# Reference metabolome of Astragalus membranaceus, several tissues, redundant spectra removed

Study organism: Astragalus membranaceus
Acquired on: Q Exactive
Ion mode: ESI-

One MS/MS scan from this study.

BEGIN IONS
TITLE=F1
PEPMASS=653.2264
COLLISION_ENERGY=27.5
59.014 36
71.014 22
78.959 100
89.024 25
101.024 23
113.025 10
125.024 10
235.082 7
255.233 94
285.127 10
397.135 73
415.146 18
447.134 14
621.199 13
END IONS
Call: Low-mass fragments fit 125.024 C6H5O3-, 113.025 C5H5O3-, 101.024 C4H5O3-, 89.024 C3H5O3-, 71.014 C3H3O2-, 59.014 C2H3O2-.
